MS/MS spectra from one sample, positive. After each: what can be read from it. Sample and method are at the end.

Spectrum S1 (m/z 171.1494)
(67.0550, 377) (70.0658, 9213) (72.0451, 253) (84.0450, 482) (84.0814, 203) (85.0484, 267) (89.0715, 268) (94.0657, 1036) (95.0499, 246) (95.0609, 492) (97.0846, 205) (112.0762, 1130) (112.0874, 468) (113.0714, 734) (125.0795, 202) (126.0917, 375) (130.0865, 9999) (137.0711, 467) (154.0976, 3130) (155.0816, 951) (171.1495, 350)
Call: Tentative composition C9H19N2O+. Much of the strong signal is not assigned to this ion. Eluted at 1.2 min.

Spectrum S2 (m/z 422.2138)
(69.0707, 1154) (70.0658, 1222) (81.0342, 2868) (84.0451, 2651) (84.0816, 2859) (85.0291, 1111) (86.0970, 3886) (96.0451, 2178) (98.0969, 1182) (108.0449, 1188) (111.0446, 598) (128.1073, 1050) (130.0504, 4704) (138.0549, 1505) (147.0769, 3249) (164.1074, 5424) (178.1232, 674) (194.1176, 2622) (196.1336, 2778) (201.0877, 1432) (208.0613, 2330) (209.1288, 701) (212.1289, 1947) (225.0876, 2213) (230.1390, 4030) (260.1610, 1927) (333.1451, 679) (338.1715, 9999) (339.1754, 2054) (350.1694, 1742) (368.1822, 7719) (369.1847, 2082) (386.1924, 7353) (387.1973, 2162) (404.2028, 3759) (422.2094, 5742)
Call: Neutral losses: 3 H2O to 368.1822, C6H10O5 to 260.1610. Low-mass fragments fit 164.1074 C10H14NO+, 147.0769 C5H11N2O3+, 130.0504 C5H8NO3+, 128.1073 C7H14NO+, 111.0446 C6H7O2+, 108.0449 C6H6NO+, 98.0969 C6H12N+, 96.0451 C5H6NO+, 86.0970 C5H12N+, 85.0291 C4H5O2+, 84.0816 C5H10N+, 84.0451 C4H6NO+, 81.0342 C5H5O+, 70.0658 C4H8N+, 69.0707 C5H9+. Commonly read as 86.0970 (leucine or isoleucine immonium), 84.0816 (lysine or pipecolate immonium), 84.0451 (glutamate or glutamine fragment), though other structures fit. Eluted at 1.2 min.

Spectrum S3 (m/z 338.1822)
(70.0659, 4287)(C4H8N+) (72.0815, 434)(C4H10N+) (81.0340, 443)(C5H5O+) (82.0658, 993)(C5H8N+) (83.0690, 419) (84.0816, 1659)(C5H10N+) (86.0605, 833)(C4H8NO+) (86.9092, 2858) (87.0446, 1143)(C4H7O2+) (88.0763, 2641)(C4H10NO+) (107.0497, 435)(C7H7O+) (110.0606, 1416)(C6H8NO+) (110.0970, 1488)(C7H12N+) (111.1001, 1174) (112.0874, 710)(C5H10N3+) (116.9863, 750) (118.0870, 1554)(C5H12NO2+) (119.0899, 701) (126.0917, 437)(C7H12NO+) (127.0952, 451) (154.0866, 9748)(C8H12NO2+) (155.0901, 9999) (156.0915, 451) (175.1194, 855)(C6H15N4O2+) (176.0710, 3995)(C10H10NO2+) (177.1026, 966)(C10H13N2O+) (193.0975, 957)(C10H13N2O2+) (229.1269, 1393) (246.1327, 1762) (247.1376, 5443) (249.1229, 413) (320.1310, 887) (320.1661, 666) (321.1451, 1037) (321.1746, 1132) (322.1015, 434)
Call: Likely formula C15H23N5O4 ([M+H]+, ion C15H24N5O4+). A better scan would help confirm this. Confidence 0.73. Eluted at 1.2 min.
Chance of each structure for C15H23N5O4 [M+H]+: Arginyltyrosine, N=C(N)NCCCC(N)C(=O)NC(Cc1ccc(O)cc1)C(=O)O: 0.07 | Kyotorphin, N=C(N)NCCCC(NC(=O)C(N)Cc1ccc(O)cc1)C(=O)O: 0.07 | none of these: 0.86

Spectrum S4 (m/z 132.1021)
(55.0552, 240) (69.0707, 1205)(C5H9+) (73.0656, 1135)(C4H9O+) (86.0971, 9999)(C5H12N+) (87.1004, 941)
Call: [M+H]+ of C6H13NO2; a weak lead is Leucine, CC(C)CC(N)C(=O)O or something close to it. Class: Carboxylic acids and derivatives. Confidence 0.51. Eluted at 1.2 min.
Chance of each structure for C6H13NO2 [M+H]+: Leucine, CC(C)CC(N)C(=O)O: 0.51 | Isoleucine, CCC(C)C(N)C(=O)O: 0.08 | none of these: 0.41

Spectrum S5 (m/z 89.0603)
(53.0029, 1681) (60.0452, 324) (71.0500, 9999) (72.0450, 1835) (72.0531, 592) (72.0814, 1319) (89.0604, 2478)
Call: Neutral losses: H2O to 71.0500. Eluted at 1.2 min.

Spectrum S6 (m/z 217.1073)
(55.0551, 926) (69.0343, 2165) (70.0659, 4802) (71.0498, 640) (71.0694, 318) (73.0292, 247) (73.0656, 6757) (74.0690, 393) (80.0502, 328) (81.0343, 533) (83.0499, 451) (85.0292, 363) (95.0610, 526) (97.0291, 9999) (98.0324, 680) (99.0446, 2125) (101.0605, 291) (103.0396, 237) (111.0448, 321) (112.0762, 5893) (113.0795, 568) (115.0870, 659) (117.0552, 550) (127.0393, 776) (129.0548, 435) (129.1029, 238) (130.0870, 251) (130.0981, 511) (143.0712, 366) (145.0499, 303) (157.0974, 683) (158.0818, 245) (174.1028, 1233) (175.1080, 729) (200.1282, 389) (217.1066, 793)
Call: Neutral losses: HNCO to 174.1028. Low-mass fragments fit 174.1028 C10H12N3+, 157.0974 C7H13N2O2+, 127.0393 C6H7O3+, 117.0552 C5H9O3+, 115.0870 C5H11N2O+, 112.0762 C6H10NO+, 99.0446 C5H7O2+, 97.0291 C5H5O2+, 95.0610 C5H7N2+, 81.0343 C5H5O+, 73.0656 C4H9O+, 71.0498 C4H7O+, 70.0659 C4H8N+. Commonly read as 70.0659 (proline immonium), though other structures fit. Eluted at 1.2 min.

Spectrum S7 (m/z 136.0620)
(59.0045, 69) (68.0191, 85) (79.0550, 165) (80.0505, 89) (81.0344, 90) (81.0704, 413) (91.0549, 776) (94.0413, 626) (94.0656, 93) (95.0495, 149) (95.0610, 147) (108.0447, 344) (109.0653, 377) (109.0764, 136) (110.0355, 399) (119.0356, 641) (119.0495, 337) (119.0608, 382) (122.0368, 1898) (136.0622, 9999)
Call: The ion is C5H6N5+. Eluted at 1.2 min.

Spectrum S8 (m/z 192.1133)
(56.9656, 271) (58.0659, 76) (60.0451, 98) (74.0606, 281)(C3H8NO+) (84.0815, 118)(C5H10N+) (84.9603, 900) (86.0608, 2617)(C4H8NO+) (102.0554, 67) (102.9705, 270) (105.0705, 359)(C8H9+) (107.0610, 62) (108.0450, 1071)(C6H6NO+) (110.0607, 562)(C6H8NO+) (122.0602, 87) (124.0395, 320) (126.0553, 786) (128.9866, 55) (133.0646, 860)(C9H9O+) (146.9969, 59) (147.0331, 117) (150.0556, 85) (150.0663, 366)(C7H8N3O+) (151.0633, 55) (164.0441, 60) (164.0709, 110) (164.1070, 81) (165.0432, 130) (168.0769, 567) (174.1030, 1867)(C10H12N3+) (174.9912, 115) (175.0272, 90) (175.0868, 400)(C10H11N2O+) (175.1061, 206) (175.1216, 70) (176.0706, 65) (192.1149, 9999)(precursor)
Call: Tentative composition C10H14N3O+. Confidence 0.86. Eluted at 1.2 min.

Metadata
Organism: Cyrtopodium glutiniferum
Acquired on: Q Exactive Plus
Preparation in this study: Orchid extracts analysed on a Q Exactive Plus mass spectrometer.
Study design: Extracts of the orchid Cyrtopodium glutiniferum from the Brazilian Atlantic Forest were profiled by LC-MS for bioprospecting of potentially therapeutic compounds. Runs come from two sample groups, each with three samples injected in triplicate.
Study: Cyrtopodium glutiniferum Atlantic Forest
